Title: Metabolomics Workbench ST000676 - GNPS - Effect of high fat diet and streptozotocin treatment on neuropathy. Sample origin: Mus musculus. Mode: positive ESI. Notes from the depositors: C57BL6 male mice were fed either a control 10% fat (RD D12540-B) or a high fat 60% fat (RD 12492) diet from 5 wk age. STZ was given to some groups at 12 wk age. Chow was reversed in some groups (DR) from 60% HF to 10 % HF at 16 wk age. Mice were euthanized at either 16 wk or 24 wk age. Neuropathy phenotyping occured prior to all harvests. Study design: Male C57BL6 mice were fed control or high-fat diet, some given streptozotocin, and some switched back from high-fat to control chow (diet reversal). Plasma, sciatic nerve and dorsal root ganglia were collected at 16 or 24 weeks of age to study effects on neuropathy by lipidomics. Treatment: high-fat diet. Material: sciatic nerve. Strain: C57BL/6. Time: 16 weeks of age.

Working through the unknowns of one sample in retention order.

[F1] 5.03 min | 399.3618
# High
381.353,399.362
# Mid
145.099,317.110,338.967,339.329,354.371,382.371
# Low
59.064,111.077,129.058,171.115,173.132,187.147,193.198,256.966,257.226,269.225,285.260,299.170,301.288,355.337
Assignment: Composition C28H47O+; not identified further.

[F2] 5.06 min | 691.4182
# High
301.140 [C16H22NaO4+],413.265,691.413 [precursor]
Assignment: Tentative composition C40H60NaO8+.

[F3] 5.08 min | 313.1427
# High
91.054 [C7H7+],149.022 [C8H5O3+],205.086 [C12H13O3+],313.143 [precursor]
# Mid
239.074
# Low
296.220
Assignment: [M+H]+ of C19H20O4; probably Benzyl butyl phthalate, CCCCOC(=O)c1ccccc1C(=O)OCc1ccccc1 or a near isomer. Class: Benzene and substituted derivatives.
Structure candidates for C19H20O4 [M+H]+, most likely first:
Benzyl butyl phthalate, CCCCOC(=O)c1ccccc1C(=O)OCc1ccccc1 72%
none of these 28%

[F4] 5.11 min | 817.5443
# High
688.394 [C40H54N3O7+],817.545 [precursor]
# Mid
219.174 [C15H23O+],576.270 [C32H38N3O7+],632.332 [C36H46N3O7+],744.461 [C44H62N3O7+ (loss of C4H11N)],800.529
# Low
163.111 [C11H15O+],470.231,526.303
Assignment: Tentative composition C48H73N4O7+. This scan alone may not settle the call.

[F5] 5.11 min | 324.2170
# High
149.022 [C8H5O3+],279.159 [C16H23O4+ (loss of C2H7N)],324.215 [precursor]
# Mid
205.083
# Low
279.097
Assignment: Composition C18H30NO4+; not identified further. This scan alone may not settle the call.

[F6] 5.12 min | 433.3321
# High
149.023 [C8H5O3+],433.330 [precursor]
# Mid
71.086 [C5H11+],85.102 [C6H13+],127.147,141.165,275.164 [C17H23O3+]
# Low
57.072,99.117 [C7H15+],119.085 [C9H11+],167.036,289.179 [C18H25O3+],293.183,307.188,345.302 [C20H41O4+ (loss of C7H4)],416.209,416.353,416.376
Assignment: C27H45O4+; most likely C27H44O4 as [M+H]+. No structure assigned.
Structure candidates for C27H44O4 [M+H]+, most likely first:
2-O-decyl 1-O-nonyl benzene-1,2-dicarboxylate, CCCCCCCCCCOC(=O)c1ccccc1C(=O)OCCCCCCCCC 30%
CC(C)CCCCCCCOC(=O)c1ccccc1C(=O)OCCCCCCC(C)C 3%
CC(CCCOC(=O)c1ccccc1C(=O)OCCC(C)CC(C)(C)C)CC(C)(C)C (in silico) 3%
none of these 64%

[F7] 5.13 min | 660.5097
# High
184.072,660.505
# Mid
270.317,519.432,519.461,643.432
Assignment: Tentative formulas, best first: C40H71NO4P+ (score 0.15, explains 72%).

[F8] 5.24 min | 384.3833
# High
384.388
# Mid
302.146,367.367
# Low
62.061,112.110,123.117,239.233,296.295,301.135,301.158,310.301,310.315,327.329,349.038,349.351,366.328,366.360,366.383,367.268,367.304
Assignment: By mass alone: 123.117 C9H15+, 62.061 C2H8NO+.

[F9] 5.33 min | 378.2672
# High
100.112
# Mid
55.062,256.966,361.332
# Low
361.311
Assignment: By mass alone: 100.112 C6H14N+. Tentative formulas, best first: C19H40NO4S+ (score 0.26, explains 48%).

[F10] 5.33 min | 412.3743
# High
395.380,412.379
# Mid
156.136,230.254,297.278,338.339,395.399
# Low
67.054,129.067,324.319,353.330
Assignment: Tentative composition C25H50NO3+. This scan alone may not settle the call.

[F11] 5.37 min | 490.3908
# High
100.112 [C6H14N+]
# Mid
59.066,83.088,165.088,455.339,473.253
Assignment: Tentative composition C30H52NO4+. Class: Steroids and steroid derivatives.

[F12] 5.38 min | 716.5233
# High
573.487 [C37H65O4+],657.384
# Mid
162.956,184.071,601.513,699.490
Assignment: Tentative composition C39H75NO8P+. This scan alone may not settle the call.

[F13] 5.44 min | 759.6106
# High
701.557 [C42H79NaO4P+ (loss of C2H6N2)]
# Mid
184.073,574.492
Assignment: Tentative composition C44H85N2NaO4P+. This scan alone may not settle the call.

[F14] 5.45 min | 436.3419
# High
149.023 [C8H5O3+],391.284 [C24H39O4+ (loss of C2H7N)],436.341 [precursor]
# Mid
167.031,279.158 [C16H23O4+]
# Low
71.087,113.130,261.151
Assignment: Tentative composition C26H46NO4+. Class: Benzene and substituted derivatives. This scan alone may not settle the call.
Structure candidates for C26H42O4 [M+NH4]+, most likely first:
Diisononyl phthalate, CC(C)CCCCCCOC(=O)c1ccccc1C(=O)OCCCCCCC(C)C 18%
Dinonyl phthalate, CCCCCCCCCOC(=O)c1ccccc1C(=O)OCCCCCCCCC 7%
Octyl decyl phthalate, CCCCCCCCCCOC(=O)c1ccccc1C(=O)OCCCCCCCC 6%
none of these 69%

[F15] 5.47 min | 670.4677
# High
653.440 [C40H61O7+ (loss of NH3)],670.466 [precursor]
# Mid
119.085 [C9H11+],533.372
# Low
519.365 [C31H51O6+]
Assignment: C40H64NO7+; most likely C40H60O7 as [M+NH4]+. No structure assigned.
Structure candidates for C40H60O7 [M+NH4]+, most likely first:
CCCCCCCCCCCCCCCCCC(=O)OCC(O)C1OC(c2ccc(C)cc2)OC2COC(c3ccc(C)cc3)OC21 30%
CCCCCCCCCCCCCCCCCC(=O)OCC(O)C1OC(c2ccc(C)c(C)c2)OC2COC(c3ccccc3)OC21 (in silico) 3%
CCCCCCCCCCCCCCCC(=O)OCC(O)C1OC(c2ccc(CC)cc2)OC2COC(c3ccc(CC)cc3)OC21 (in silico) 3%
none of these 64%

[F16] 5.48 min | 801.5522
# High
219.173 [C15H23O+],801.550 [precursor]
# Mid
784.522 [C48H70N3O6+ (loss of NH3)]
Assignment: [M+NH4]+ of C48H69N3O6; best candidate, uncertain: Irganox 3114, CC(C)(C)c1cc(Cn2c(=O)n(Cc3cc(C(C)(C)C)c(O)c(C(C)(C)C)c3)c(=O)n(Cc3cc(C(C)(C)C)c(O)c(C(C)(C)C)c3)c2=O)cc(C(C)(C)C)c1O.
Structure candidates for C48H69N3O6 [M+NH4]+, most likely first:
Irganox 3114, CC(C)(C)c1cc(Cn2c(=O)n(Cc3cc(C(C)(C)C)c(O)c(C(C)(C)C)c3)c(=O)n(Cc3cc(C(C)(C)C)c(O)c(C(C)(C)C)c3)c2=O)cc(C(C)(C)C)c1O 65%
none of these 35%

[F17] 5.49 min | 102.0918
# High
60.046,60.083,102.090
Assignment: Tentative composition C5H12NO+.

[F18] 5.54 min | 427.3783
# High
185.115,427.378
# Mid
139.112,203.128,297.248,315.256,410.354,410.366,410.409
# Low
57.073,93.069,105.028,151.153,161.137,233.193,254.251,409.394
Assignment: Composition C26H51O4+; not identified further. This scan alone may not settle the call.

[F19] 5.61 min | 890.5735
# High
613.523,873.566 [C46H84NO12P+•],890.585 [precursor]
# Mid
610.323,612.547,808.511 [C44H75NO10P+ (loss of C2H10O3)],828.495
Assignment: Tentative composition C46H85NO13P+. This ion alone may not settle the call.

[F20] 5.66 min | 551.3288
# High
439.201 [C26H32O4P+],495.265 [C30H40O4P+ (loss of C4H8)],551.328 [precursor]
# Mid
327.078 [C18H16O4P+],383.141 [C22H24O4P+]
Assignment: [M+H]+ of C34H47O4P; best candidate, uncertain: bis(2,4-ditert-butylphenyl) phenyl phosphate, CC(C)(C)c1ccc(OP(=O)(Oc2ccccc2)Oc2ccc(C(C)(C)C)cc2C(C)(C)C)c(C(C)(C)C)c1. Class: Organic phosphoric acids and derivatives.
Structure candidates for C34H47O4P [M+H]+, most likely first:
bis(2,4-ditert-butylphenyl) phenyl phosphate, CC(C)(C)c1ccc(OP(=O)(Oc2ccccc2)Oc2ccc(C(C)(C)C)cc2C(C)(C)C)c(C(C)(C)C)c1 55%
none of these 45%

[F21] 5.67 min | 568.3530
# High
439.203 [C26H32O4P+],495.266 [C30H40O4P+ (loss of C4H11N)],551.328 [C34H48O4P+ (loss of NH3)]
# Mid
327.077 [C18H16O4P+],383.140 [C22H24O4P+],568.354 [precursor]
Assignment: C34H51NO4P+; most likely C34H47O4P as [M+NH4]+. No structure assigned.
Structure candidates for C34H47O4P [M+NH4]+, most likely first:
bis(2,4-ditert-butylphenyl) phenyl phosphate, CC(C)(C)c1ccc(OP(=O)(Oc2ccccc2)Oc2ccc(C(C)(C)C)cc2C(C)(C)C)c(C(C)(C)C)c1 22%
CC(C)(C)c1ccc(OP(=O)(Oc2ccc(C(C)(C)C)cc2)Oc2ccc(C(C)(C)C)cc2C(C)(C)C)cc1 (in silico) 12%
none of these 66%

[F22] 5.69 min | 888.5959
# High
611.539 [C41H71O3+],871.567 [C47H84O12P+ (loss of NH3)],888.590 [precursor]
# Mid
806.509
# Low
703.558
Assignment: C47H87NO12P+; most likely C47H83O12P as [M+NH4]+. No structure assigned.
